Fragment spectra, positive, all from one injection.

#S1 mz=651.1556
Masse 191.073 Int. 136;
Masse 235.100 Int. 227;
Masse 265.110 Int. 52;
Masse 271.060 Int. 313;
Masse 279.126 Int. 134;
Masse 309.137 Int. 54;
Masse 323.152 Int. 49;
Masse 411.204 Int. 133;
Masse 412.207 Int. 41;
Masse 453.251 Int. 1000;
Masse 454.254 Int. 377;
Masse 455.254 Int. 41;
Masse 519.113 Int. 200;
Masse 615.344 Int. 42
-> Best ion formula, uncertain: C29H31O17+. This spectrum alone may not be enough to confirm it. Much of the strong signal is not assigned to this ion. The spectrum may be mixed. Retention time: 5928 s. Energy setting: 35.

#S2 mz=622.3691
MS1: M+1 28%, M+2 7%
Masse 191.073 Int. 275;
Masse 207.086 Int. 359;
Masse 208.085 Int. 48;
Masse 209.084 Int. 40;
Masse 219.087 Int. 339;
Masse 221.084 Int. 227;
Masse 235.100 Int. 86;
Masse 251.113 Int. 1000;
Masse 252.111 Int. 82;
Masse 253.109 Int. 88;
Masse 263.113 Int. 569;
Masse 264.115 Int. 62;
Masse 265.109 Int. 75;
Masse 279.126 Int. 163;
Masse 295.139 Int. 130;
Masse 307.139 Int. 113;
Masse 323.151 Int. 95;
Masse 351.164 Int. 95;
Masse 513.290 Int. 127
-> Ranked ion formulas (unconfirmed): C28H58NNaO10P+ (100% of fragment height). Retention time: 6143 s. Energy setting: 35.

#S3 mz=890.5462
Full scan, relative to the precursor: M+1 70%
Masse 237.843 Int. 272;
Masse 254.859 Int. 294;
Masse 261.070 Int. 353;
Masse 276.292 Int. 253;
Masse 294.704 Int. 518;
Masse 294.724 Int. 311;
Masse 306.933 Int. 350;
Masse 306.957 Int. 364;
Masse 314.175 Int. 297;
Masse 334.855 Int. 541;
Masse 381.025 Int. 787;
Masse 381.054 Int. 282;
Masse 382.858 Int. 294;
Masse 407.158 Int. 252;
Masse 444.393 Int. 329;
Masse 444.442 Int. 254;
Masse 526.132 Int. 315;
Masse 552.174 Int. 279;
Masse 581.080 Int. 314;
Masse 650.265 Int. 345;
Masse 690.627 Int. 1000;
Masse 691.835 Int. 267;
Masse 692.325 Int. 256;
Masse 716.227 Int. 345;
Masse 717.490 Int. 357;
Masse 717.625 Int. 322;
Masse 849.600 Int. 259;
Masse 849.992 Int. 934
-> Best ion formula, uncertain: C45H80NO16+. Much of the strong signal is not assigned to this ion. Retention time: 5808 s. Energy setting: 35.

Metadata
Listed for the study as a whole: Petroselinum crispum, blank sample
MS platform: LTQ-FT (Thermo Fisher Scientific)
Run details: organism: Petroselinum crispum; tissue: shoot; treatment: greenhouse grown; cultivar: Paramount
Title: LC-MS analysis of parsley
